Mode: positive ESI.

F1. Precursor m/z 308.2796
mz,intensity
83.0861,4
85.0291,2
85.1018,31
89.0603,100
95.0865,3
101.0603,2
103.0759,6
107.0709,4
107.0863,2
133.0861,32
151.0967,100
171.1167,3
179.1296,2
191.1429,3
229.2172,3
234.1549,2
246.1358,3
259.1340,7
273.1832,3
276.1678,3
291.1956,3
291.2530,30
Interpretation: [M+NH4]+ of C16H34O4; a weak lead is 2-[2-(2-decoxyethoxy)ethoxy]ethanol, CCCCCCCCCCOCCOCCOCCO or something close to it. Class: Organooxygen compounds. Confidence 0.56. tR 616 s.
Candidates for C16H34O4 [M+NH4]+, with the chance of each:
2-[2-(2-decoxyethoxy)ethoxy]ethanol, CCCCCCCCCCOCCOCCOCCO, p=0.56
2-[2-[2-(8-methylnonoxy)ethoxy]ethoxy]ethanol, CC(C)CCCCCCCOCCOCCOCCO, p=0.11
none of these, p=0.33
Assigned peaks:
291.2530: C16H35O4+ (NH3 lost)
151.0967: C6H15O4+
107.0709: C4H11O3+
103.0759: C5H11O2+
85.1018: C6H13+

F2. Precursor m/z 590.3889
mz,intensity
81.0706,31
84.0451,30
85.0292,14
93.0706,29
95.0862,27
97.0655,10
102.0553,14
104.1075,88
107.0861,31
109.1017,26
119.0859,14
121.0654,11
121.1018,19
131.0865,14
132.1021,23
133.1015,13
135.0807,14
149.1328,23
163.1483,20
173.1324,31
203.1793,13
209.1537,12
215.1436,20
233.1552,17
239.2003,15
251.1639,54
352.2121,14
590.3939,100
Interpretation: By mass alone: 163.1483 C12H19+, 149.1328 C11H17+, 135.0807 C9H11O+, 133.1015 C10H13+, 132.1021 C6H14NO2+, 131.0865 C10H11+, 121.1018 C9H13+, 121.0654 C8H9O+, 119.0859 C9H11+, 109.1017 C8H13+, 107.0861 C8H11+, 104.1075 C5H14NO+, 102.0553 C4H8NO2+, 97.0655 C6H9O+, 95.0862 C7H11+, 93.0706 C7H9+, 85.0292 C4H5O2+, 84.0451 C4H6NO+, 81.0706 C6H9+. Commonly read as 104.1075 (choline), 84.0451 (glutamate or glutamine fragment), though other structures fit. tR 619 s.

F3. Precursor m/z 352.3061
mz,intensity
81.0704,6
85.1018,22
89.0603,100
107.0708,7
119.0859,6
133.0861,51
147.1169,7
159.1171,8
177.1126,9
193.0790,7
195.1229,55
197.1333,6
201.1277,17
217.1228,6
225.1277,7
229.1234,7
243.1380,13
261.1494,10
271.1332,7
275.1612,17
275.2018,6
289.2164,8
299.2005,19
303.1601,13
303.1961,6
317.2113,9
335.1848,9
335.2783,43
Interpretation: Likely formula C18H38O5 ([M+NH4]+, ion C18H42NO5+). Class: Organooxygen compounds. This scan alone may not settle the call. Confidence 0.91. tR 616 s.
Candidates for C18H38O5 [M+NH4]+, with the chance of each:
2-[2-[2-(2-decoxyethoxy)ethoxy]ethoxy]ethanol, CCCCCCCCCCOCCOCCOCCOCCO, p=0.33
2-[2-[2-[2-(8-methylnonoxy)ethoxy]ethoxy]ethoxy]ethanol, CC(C)CCCCCCCOCCOCCOCCOCCO, p=0.04
none of these, p=0.63
Assigned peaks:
195.1229: C8H19O5+
159.1171: C12H15+
147.1169: C11H15+
119.0859: C9H11+
107.0708: C4H11O3+
85.1018: C6H13+
81.0704: C6H9+

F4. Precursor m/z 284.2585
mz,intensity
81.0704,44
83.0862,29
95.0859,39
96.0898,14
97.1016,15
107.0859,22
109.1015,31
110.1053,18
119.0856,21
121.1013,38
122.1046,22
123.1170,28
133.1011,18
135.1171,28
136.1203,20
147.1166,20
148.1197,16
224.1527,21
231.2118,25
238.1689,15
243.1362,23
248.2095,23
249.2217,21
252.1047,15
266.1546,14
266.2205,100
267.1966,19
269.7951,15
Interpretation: Ion formula probably C17H34NO2+. Confidence 0.79. tR 617 s.
Assigned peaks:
249.2217: C17H29O+ (H2O + NH3 lost)
231.2118: C17H27+ (2 H2O + NH3 lost)
147.1166: C11H15+
135.1171: C10H15+
133.1011: C10H13+
123.1170: C9H15+
121.1013: C9H13+
119.0856: C9H11+
109.1015: C8H13+
107.0859: C8H11+
97.1016: C7H13+
95.0859: C7H11+
83.0862: C6H11+
81.0704: C6H9+

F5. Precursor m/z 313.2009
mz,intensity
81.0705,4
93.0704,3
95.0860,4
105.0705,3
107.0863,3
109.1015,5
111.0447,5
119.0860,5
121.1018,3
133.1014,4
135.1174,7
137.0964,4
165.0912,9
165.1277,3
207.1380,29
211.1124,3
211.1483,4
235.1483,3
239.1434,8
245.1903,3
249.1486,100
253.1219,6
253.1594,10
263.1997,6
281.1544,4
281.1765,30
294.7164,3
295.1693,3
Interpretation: Likely formula C17H28O5 ([M+H]+, ion C17H29O5+). Confidence 0.77. tR 623 s.
Assigned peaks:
281.1765: C16H25O4+ (CH4O lost)
249.1486: C15H21O3+ (C2H8O2 lost)
207.1380: C13H19O2+
165.0912: C10H13O2+
135.1174: C10H15+
119.0860: C9H11+
111.0447: C6H7O2+
109.1015: C8H13+
95.0860: C7H11+
81.0705: C6H9+

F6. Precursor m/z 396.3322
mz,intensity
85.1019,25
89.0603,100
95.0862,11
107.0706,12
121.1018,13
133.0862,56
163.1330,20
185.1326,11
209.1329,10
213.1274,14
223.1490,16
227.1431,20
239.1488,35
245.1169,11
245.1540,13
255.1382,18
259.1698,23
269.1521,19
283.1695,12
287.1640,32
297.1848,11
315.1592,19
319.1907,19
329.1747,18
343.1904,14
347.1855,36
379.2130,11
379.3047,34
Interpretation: Ion formula probably C20H46NO6+. tR 615 s.

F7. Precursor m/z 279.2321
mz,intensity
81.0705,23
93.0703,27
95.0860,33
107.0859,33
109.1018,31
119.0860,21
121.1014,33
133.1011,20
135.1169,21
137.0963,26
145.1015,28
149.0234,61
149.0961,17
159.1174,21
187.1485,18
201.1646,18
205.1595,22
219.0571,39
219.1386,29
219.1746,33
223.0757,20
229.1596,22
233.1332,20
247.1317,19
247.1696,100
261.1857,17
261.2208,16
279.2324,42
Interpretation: The ion is C18H31O2+. Confidence 0.92. tR 615 s.
Assigned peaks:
279.2324: C18H31O2+ (precursor)
219.1746: C15H23O+ (C3H8O lost)
205.1595: C14H21O+ (C4H10O lost)
201.1646: C15H21+ (C3H10O2 lost)
149.0961: C10H13O+
145.1015: C11H13+
137.0963: C9H13O+
135.1169: C10H15+
133.1011: C10H13+
121.1014: C9H13+
119.0860: C9H11+
109.1018: C8H13+
107.0859: C8H11+
95.0860: C7H11+
93.0703: C7H9+
81.0705: C6H9+

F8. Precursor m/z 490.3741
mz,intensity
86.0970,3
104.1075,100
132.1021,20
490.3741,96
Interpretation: Likely LDGCC 16:0, CCCCCCCCCCCCCCCC(=O)OCC(O)COC(OCC[N+](C)(C)C)C(=O)[O-] or a close isomer (C26H51NO7, [M+H]+). Confidence 0.84. tR 618 s.
Candidates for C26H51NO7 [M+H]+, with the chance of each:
LDGCC 16:0, CCCCCCCCCCCCCCCC(=O)OCC(O)COC(OCC[N+](C)(C)C)C(=O)[O-], p=0.84
none of these, p=0.16
Assigned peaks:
490.3741: C26H52NO7+ (precursor)
132.1021: C6H14NO2+
104.1075: C5H14NO+

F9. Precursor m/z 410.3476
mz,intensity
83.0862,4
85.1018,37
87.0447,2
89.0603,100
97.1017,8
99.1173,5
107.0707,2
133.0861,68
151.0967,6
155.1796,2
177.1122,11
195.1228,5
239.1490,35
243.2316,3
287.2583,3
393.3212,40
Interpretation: [M+NH4]+ of C21H44O6; a weak lead is 2-[2-[2-[2-(2-undecoxyethoxy)ethoxy]ethoxy]ethoxy]ethanol, CCCCCCCCCCCOCCOCCOCCOCCOCCO or something close to it. Class: Organooxygen compounds. Confidence 0.66. tR 626 s.
Candidates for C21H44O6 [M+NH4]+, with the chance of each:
2-[2-[2-[2-(2-undecoxyethoxy)ethoxy]ethoxy]ethoxy]ethanol, CCCCCCCCCCCOCCOCCOCCOCCOCCO, p=0.66
CC(C)CCCCCCCCOCCOCCOCCOCCOCCO, p=0.05
none of these, p=0.29
Assigned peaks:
393.3212: C21H45O6+ (NH3 lost)
239.1490: C10H23O6+
195.1228: C8H19O5+
151.0967: C6H15O4+
99.1173: C7H15+
97.1017: C7H13+
85.1018: C6H13+

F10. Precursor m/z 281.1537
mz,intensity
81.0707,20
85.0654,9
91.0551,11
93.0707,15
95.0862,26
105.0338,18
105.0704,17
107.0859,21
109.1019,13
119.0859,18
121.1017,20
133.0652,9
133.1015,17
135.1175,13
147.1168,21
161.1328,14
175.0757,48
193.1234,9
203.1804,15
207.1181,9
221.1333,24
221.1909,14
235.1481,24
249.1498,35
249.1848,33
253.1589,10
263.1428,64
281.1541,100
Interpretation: Likely formula C19H20O2 ([M+H]+, ion C19H21O2+). Confidence 0.82. tR 618 s.
Assigned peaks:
281.1541: C19H21O2+ (precursor)
253.1589: C18H21O+ (CO lost)
235.1481: C18H19+ (CH2O2 lost)
221.1333: C17H17+ (C2H4O2 lost)
207.1181: C16H15+ (C3H6O2 lost)
193.1234: C12H17O2+ (C7H4 lost)
175.0757: C11H11O2+
161.1328: C12H17+
147.1168: C11H15+
135.1175: C10H15+
133.1015: C10H13+
133.0652: C9H9O+
121.1017: C9H13+
119.0859: C9H11+
109.1019: C8H13+
107.0859: C8H11+
105.0704: C8H9+
105.0338: C7H5O+
95.0862: C7H11+
93.0707: C7H9+
91.0551: C7H7+
85.0654: C5H9O+
81.0707: C6H9+

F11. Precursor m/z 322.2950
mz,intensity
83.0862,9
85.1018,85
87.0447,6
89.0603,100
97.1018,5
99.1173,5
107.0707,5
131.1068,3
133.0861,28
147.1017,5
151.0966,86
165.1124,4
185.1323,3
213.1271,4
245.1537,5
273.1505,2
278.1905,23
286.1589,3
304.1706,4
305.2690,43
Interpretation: [M+NH4]+ of C17H36O4; a weak lead is 2-[2-(2-undecoxyethoxy)ethoxy]ethanol, CCCCCCCCCCCOCCOCCOCCO or something close to it. Class: Organooxygen compounds. Confidence 0.67. tR 621 s.
Candidates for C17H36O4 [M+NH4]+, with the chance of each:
2-[2-(2-undecoxyethoxy)ethoxy]ethanol, CCCCCCCCCCCOCCOCCOCCO, p=0.67
2-[2-[2-(9-methyldecoxy)ethoxy]ethoxy]ethanol, CC(C)CCCCCCCCOCCOCCOCCO, p=0.07
none of these, p=0.26
Assigned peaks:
305.2690: C17H37O4+ (NH3 lost)
165.1124: C7H17O4+
151.0966: C6H15O4+
147.1017: C7H15O3+
107.0707: C4H11O3+
99.1173: C7H15+
97.1018: C7H13+
87.0447: C4H7O2+
85.1018: C6H13+
83.0862: C6H11+

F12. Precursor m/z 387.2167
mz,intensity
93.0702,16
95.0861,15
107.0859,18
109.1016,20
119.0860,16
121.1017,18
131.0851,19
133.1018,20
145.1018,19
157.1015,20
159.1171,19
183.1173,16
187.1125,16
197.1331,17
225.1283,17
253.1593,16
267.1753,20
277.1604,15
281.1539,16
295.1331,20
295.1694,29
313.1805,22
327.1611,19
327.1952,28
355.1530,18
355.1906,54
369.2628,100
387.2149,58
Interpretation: The ion is C23H31O5+. Confidence 0.97. tR 619 s.
Assigned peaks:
387.2149: C23H31O5+ (precursor)
355.1906: C22H27O4+ (CH4O lost)
327.1611: C20H23O4+ (C3H8O lost)
313.1805: C20H25O3+ (C3H6O2 lost)
295.1694: C20H23O2+ (C3H8O3 lost)
281.1539: C19H21O2+
277.1604: C20H21O+
267.1753: C19H23O+
253.1593: C18H21O+
225.1283: C16H17O+
197.1331: C15H17+
187.1125: C13H15O+
183.1173: C14H15+
159.1171: C12H15+
157.1015: C12H13+
145.1018: C11H13+
133.1018: C10H13+
131.0851: C10H11+
121.1017: C9H13+
119.0860: C9H11+
109.1016: C8H13+
107.0859: C8H11+
95.0861: C7H11+
93.0702: C7H9+

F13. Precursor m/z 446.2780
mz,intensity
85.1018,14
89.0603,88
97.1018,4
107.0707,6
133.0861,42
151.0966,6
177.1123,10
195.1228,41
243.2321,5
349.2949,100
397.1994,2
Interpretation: [M+NH4]+ of C19H40O8S; a weak lead is CCCCCCCCCCCOCCOCCOCCOCCOS(=O)(=O)O or something close to it. Class: Organic sulfuric acids and derivatives. Confidence 0.60. tR 625 s.
Candidates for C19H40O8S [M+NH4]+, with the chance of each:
CCCCCCCCCCCOCCOCCOCCOCCOS(=O)(=O)O, p=0.60
none of these, p=0.40
Assigned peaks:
349.2949: C19H41O5+ (H3NO3S lost)
243.2321: C15H31O2+
195.1228: C8H19O5+
177.1123: C8H17O4+
151.0966: C6H15O4+
133.0861: C6H13O3+
107.0707: C4H11O3+
97.1018: C7H13+
89.0603: C4H9O2+
85.1018: C6H13+

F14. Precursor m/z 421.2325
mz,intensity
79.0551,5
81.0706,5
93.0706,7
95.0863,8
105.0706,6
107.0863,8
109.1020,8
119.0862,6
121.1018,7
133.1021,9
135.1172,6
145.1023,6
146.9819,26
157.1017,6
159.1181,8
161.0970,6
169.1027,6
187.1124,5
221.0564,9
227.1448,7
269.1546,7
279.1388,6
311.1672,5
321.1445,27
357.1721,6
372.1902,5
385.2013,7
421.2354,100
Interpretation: Tentatively Tri(butoxyethyl)phosphate, CCCCOCCOP(=O)(OCCOCCCC)OCCOCCCC (C18H39O7P, [M+Na]+). Confidence 0.62. tR 625 s.
Candidates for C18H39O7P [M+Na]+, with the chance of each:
Tri(butoxyethyl)phosphate, CCCCOCCOP(=O)(OCCOCCCC)OCCOCCCC, p=0.62
none of these, p=0.38
Assigned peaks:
421.2354: C18H39NaO7P+ (precursor)
321.1445: C12H27NaO6P+
227.1448: C16H19O+
221.0564: C6H15NaO5P+
187.1124: C13H15O+
169.1027: C13H13+
161.0970: C11H13O+
159.1181: C12H15+
157.1017: C12H13+
146.9819: C2H5NaO4P+
145.1023: C11H13+
135.1172: C10H15+
133.1021: C10H13+
121.1018: C9H13+
119.0862: C9H11+
109.1020: C8H13+
107.0863: C8H11+
105.0706: C8H9+
95.0863: C7H11+
93.0706: C7H9+
81.0706: C6H9+
79.0551: C6H7+

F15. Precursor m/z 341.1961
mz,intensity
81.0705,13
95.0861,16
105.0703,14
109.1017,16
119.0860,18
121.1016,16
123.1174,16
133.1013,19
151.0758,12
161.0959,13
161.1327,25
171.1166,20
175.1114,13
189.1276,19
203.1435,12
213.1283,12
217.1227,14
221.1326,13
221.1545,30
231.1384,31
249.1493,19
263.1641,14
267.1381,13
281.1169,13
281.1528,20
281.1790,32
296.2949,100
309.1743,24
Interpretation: Ion formula probably C18H29O6+. Confidence 0.52. tR 612 s.
Assigned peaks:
249.1493: C15H21O3+ (C3H8O3 lost)
231.1384: C15H19O2+
221.1545: C14H21O2+
221.1326: C17H17+
213.1283: C15H17O+
203.1435: C14H19O+
189.1276: C13H17O+
175.1114: C12H15O+
171.1166: C13H15+
161.1327: C12H17+
161.0959: C11H13O+
151.0758: C9H11O2+
133.1013: C10H13+
123.1174: C9H15+
121.1016: C9H13+
119.0860: C9H11+
109.1017: C8H13+
105.0703: C8H9+
95.0861: C7H11+
81.0705: C6H9+

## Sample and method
Source given for the study: environmental samples
Mass spectrometer: Q Exactive
Preparation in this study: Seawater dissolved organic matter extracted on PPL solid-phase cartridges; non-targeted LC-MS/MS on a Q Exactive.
Extract: PPL solid-phase extraction
Material: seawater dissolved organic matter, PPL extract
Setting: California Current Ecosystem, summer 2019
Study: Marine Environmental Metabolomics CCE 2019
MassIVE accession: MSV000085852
